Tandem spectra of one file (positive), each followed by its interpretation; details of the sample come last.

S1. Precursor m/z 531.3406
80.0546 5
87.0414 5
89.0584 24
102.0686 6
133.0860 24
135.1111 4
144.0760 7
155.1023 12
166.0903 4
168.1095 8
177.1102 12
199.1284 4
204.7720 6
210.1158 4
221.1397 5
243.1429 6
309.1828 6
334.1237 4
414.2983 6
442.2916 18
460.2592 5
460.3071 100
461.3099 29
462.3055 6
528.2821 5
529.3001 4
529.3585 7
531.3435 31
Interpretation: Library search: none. No formula scored well. Small ions: 144.0760 C5H10N3O2+, 133.0860 C6H13O3+. Possible markers: 133.0860 (polyethylene glycol unit). RT 4.1 min.

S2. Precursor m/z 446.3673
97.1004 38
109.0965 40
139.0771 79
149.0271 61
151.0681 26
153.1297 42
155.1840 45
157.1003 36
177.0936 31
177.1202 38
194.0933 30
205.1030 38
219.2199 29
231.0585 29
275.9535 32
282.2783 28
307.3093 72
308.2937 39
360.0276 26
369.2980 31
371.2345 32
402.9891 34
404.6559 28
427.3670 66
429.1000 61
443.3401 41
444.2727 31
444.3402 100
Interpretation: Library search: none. No formula scored well. Small ions: 157.1003 C12H13+, 97.1004 C7H13+. RT 9.2 min.

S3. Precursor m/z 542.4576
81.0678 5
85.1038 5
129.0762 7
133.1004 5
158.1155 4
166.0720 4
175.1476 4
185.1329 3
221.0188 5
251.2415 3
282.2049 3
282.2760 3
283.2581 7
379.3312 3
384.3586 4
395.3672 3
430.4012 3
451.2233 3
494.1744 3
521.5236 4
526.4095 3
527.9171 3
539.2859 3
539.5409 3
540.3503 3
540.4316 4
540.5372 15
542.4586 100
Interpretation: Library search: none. No formula scored well. Small ions: 133.1004 C10H13+. RT 9.8 min.

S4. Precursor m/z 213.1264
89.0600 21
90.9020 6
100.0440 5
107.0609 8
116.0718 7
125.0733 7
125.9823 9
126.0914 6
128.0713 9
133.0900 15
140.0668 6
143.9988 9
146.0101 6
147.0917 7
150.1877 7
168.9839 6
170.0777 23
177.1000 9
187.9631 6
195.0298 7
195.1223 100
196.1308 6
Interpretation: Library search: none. No formula scored well. RT 0.9 min.

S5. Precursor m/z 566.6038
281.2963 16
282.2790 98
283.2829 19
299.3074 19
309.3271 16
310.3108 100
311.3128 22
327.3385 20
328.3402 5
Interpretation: C37H77N2O+; most likely C37H76N2O as [M+H]+. No structure assigned. What was isolated is the M+1 isotope of that ion. RT 9.1 min.

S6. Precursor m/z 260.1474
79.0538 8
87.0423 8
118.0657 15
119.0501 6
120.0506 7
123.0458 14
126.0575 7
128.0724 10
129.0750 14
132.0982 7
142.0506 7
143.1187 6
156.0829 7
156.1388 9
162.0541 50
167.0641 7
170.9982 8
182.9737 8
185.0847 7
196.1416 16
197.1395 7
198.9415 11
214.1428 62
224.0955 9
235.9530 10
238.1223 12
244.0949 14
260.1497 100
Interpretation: Ion formula probably C12H22NO5+. This scan alone may not settle the call. RT 0.9 min.

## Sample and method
Organism or sample type: Homo sapiens
Acquired on: maXis
Study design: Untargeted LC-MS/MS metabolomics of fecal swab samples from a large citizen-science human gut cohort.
Clinical group: unhealthy (not otherwise specified)
Material: feces
Extract: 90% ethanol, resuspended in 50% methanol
Project: AmericanGut3K dataset
Repository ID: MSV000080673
